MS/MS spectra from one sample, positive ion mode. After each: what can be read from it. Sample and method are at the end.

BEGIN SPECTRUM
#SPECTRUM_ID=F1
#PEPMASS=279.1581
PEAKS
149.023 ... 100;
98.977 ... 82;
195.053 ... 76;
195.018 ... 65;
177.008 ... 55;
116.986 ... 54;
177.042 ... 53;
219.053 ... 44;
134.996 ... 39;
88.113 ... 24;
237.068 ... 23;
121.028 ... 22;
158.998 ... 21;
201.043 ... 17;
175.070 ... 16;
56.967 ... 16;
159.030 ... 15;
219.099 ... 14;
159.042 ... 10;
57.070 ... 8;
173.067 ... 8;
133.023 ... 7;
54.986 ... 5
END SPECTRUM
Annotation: Ion C16H23O4+, likely [M+H]+ of C16H22O4; structure open. Much of the strong signal is not assigned to this ion. It comes off at 589 s.

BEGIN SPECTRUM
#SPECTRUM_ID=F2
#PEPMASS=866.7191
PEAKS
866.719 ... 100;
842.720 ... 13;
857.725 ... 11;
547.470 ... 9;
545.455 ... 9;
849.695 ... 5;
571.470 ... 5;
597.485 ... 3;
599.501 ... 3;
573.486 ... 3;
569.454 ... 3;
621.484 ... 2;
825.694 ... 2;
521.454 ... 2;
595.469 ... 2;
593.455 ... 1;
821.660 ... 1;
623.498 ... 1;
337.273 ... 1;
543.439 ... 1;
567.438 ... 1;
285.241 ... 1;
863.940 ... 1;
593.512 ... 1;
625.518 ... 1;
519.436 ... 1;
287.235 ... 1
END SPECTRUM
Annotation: The ion is C55H96NO6+. Likely class: Glycerolipids. It comes off at 586 s.
Peaks:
- 285.241: C17H33O3+
- 287.235: C20H31O+
- 337.273: C21H37O3+
- 521.454: C33H61O4+
- 543.439: C35H59O4+
- 545.455: C35H61O4+
- 547.470: C35H63O4+
- 567.438: C37H59O4+
- 569.454: C37H61O4+
- 571.470: C37H63O4+
- 573.486: C37H65O4+
- 593.455: C39H61O4+
- 593.512: C37H69O5+
- 595.469: C39H63O4+
- 597.485: C39H65O4+
- 599.501: C39H67O4+
- 621.484: C41H65O4+
- 623.498: C41H67O4+
- 625.518: C41H69O4+
- 821.660: C53H89O6+ (C2H7N lost)
- 825.694: C53H93O6+ (C2H3N lost)
- 849.695: C55H93O6+ (NH3 lost)
- 866.719: C55H96NO6+ (precursor)

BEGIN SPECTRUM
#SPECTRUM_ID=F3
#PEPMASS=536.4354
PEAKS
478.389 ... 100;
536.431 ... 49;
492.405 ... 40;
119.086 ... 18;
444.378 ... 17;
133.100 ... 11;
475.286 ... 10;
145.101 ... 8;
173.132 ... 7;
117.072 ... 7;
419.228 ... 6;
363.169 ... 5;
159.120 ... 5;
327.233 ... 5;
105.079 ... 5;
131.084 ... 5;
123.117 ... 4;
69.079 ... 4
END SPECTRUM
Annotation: Low-mass fragments fit 145.101 C11H13+, 119.086 C9H11+. It comes off at 585 s.

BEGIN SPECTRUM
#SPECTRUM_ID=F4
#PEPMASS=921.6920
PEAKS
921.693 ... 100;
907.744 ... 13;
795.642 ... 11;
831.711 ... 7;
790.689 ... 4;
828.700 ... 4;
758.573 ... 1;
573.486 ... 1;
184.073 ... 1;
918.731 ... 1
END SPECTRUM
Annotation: Tentative composition C59H94NaO6+. This ion alone may not settle the call. It comes off at 583 s.

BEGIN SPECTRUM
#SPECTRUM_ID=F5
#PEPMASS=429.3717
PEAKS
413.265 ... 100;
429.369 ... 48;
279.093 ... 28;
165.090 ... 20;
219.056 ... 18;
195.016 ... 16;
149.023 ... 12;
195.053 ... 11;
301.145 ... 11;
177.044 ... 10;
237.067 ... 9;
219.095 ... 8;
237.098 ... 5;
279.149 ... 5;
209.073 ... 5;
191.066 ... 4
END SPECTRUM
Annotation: Tentative composition C29H49O2+. A better scan would help confirm this. Much of the strong signal is not assigned to this ion. It comes off at 589 s.

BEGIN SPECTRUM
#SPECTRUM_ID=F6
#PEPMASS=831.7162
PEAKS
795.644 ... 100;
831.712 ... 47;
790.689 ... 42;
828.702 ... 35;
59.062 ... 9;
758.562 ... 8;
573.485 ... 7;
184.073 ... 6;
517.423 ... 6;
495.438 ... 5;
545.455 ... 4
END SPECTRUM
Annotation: The ion is C51H95N2O6+. This ion alone may not settle the call. It comes off at 583 s.

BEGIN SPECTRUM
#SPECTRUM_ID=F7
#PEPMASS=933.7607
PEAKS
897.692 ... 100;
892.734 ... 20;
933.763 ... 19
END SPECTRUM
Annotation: Tentative composition C59H101N2O6+. This ion alone may not settle the call. Much of the strong signal is not assigned to this ion. It comes off at 586 s.

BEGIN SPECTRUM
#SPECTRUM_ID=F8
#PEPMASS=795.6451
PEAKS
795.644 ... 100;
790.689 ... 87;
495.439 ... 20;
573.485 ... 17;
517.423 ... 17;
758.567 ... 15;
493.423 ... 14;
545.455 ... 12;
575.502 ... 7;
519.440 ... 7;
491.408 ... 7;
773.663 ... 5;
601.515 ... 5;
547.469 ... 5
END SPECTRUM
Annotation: Tentative composition C49H88NaO6+. It comes off at 582 s.

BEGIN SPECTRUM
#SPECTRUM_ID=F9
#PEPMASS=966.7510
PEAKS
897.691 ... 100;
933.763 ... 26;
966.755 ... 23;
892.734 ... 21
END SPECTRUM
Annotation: Tentative composition C63H100NO6+. It comes off at 586 s.
Peaks:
- 897.691: C59H93O6+ (C4H7N lost)
- 966.755: C63H100NO6+ (precursor)

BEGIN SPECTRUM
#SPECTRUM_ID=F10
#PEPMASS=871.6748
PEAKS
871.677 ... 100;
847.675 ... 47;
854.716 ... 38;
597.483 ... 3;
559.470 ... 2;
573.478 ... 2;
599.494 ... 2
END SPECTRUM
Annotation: Tentative composition C55H92NaO6+. It comes off at 588 s.

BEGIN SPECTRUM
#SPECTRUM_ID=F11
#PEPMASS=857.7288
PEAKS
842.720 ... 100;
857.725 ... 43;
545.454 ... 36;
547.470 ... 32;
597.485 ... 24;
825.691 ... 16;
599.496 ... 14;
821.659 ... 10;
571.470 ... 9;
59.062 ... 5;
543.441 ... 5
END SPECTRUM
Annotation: Tentative composition C53H97N2O6+. This ion alone may not settle the call. It comes off at 585 s.

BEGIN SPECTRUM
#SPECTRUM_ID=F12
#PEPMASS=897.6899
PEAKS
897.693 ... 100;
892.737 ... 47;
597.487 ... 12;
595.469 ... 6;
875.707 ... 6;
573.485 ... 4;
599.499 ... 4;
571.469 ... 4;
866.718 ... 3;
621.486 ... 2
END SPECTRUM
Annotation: The ion is C57H94NaO6+. It comes off at 586 s.

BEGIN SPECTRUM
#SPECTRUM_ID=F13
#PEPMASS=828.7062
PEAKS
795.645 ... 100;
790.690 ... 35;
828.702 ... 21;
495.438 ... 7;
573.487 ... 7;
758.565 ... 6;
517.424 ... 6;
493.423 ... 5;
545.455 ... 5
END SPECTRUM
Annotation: Tentative composition C52H94NO6+. A better scan would help confirm this. Much of the strong signal is not assigned to this ion. It comes off at 582 s.

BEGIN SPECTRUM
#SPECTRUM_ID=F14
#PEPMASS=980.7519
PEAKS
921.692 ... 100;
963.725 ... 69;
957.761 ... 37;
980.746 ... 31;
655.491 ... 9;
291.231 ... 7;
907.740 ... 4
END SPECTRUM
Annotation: Tentative composition C58H103NNaO9+. This ion alone may not settle the call. It comes off at 584 s.
Peaks:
- 291.231: C19H31O2+
- 957.761: C58H103NO9+•
- 963.725: C58H100NaO9+ (NH3 lost)
- 980.746: C58H103NNaO9+ (precursor)

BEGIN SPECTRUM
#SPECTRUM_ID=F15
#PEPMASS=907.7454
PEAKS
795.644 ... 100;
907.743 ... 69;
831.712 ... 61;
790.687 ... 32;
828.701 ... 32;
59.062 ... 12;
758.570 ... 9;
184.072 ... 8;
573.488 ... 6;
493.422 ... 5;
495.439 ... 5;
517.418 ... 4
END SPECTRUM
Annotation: Tentative composition C57H99N2O6+. This ion alone may not settle the call. It comes off at 583 s.
Peaks:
- 495.439: C31H59O4+
- 573.488: C37H65O4+
- 795.644: C51H87O6+
- 828.701: C52H94NO6+ (C5H5N lost)
- 831.712: C51H95N2O6+ (C6H4 lost)
- 907.743: C57H99N2O6+ (precursor)

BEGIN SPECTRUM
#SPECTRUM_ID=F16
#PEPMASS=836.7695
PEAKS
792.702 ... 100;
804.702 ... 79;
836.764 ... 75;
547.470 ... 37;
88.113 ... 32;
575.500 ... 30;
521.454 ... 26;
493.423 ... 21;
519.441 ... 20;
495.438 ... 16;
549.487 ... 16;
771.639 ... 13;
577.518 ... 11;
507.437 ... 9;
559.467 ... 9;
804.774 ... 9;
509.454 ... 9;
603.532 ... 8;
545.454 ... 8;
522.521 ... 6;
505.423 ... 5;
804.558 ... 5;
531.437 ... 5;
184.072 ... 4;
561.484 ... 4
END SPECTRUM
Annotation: Tentative composition C52H102NO6+. It comes off at 590 s.
Peaks:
- 493.423: C31H57O4+
- 495.438: C31H59O4+
- 507.437: C32H59O4+
- 509.454: C32H61O4+
- 521.454: C33H61O4+
- 522.521: C34H68NO2+
- 549.487: C35H65O4+
- 577.518: C37H69O4+
- 792.702: C49H94NO6+ (C3H8 lost)
- 836.764: C52H102NO6+ (precursor)

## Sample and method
Sample origin: Homo sapiens
Material: plasma
Title: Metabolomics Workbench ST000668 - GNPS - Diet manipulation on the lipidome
